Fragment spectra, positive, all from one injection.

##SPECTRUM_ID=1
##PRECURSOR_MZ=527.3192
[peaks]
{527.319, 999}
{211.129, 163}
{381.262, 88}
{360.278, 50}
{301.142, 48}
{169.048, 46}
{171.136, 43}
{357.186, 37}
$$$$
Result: Tentatively Rha-C10-C10, CCCCCCCC(CC(=O)O)OC(=O)CC(CCCCCCC)OC1OC(C)C(O)C(O)C1O or a related isomer (C26H48O9, [M+Na]+). Retention time: 511 s.
Peak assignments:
  169.048 C6H10NaO4+
  211.129 C10H20NaO3+
  357.186 C16H30NaO7+ loss of C10H18O2
  527.319 C26H48NaO9+ precursor
Ranked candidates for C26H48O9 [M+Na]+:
  65% Rha-C10-C10, CCCCCCCC(CC(=O)O)OC(=O)CC(CCCCCCC)OC1OC(C)C(O)C(O)C1O
  5% CCCCCCCCC(OC(=O)CC(CCCCCCC)OC1OC(C)C(O)C(O)C1O)C(=O)O
  4% CCCCCCCCCCCC(CC(=O)OC(CCC)CC(=O)O)OC1OC(C)C(O)C(O)C1O
  26% not listed

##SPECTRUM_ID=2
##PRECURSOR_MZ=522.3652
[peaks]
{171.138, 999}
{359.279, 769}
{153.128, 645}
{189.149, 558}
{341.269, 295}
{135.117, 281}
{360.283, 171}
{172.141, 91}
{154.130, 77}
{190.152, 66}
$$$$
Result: C26H52NO9+; most likely C26H48O9 as [M+NH4]+. No structure assigned. Likely class: Fatty Acyls. Retention time: 513 s.
Peak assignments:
  135.117 C10H15+
  153.128 C10H17O+
  171.138 C10H19O2+
  189.149 C10H21O3+
  341.269 C20H37O4+ loss of C6H15NO5
  359.279 C20H39O5+ loss of C6H13NO4
Ranked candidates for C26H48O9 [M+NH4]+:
  30% Rha-C10-C10, CCCCCCCC(CC(=O)O)OC(=O)CC(CCCCCCC)OC1OC(C)C(O)C(O)C1O
  70% not listed

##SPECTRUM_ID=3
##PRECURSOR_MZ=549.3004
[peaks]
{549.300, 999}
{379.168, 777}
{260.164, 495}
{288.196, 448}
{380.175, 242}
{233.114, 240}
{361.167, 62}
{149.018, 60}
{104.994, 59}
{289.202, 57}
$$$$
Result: Formula candidates: C29H45N2O6S+ (95% of fragment height). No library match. Retention time: 512 s.

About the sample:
The study covers: Pseudomonas, Stenotrophomonas, Achromobacter
Mass spectrometer: maXis
Sample: material: bacterial culture; health: cystic fibrosis lung isolate
Title: MicrobialIsolates CFlungs
Repository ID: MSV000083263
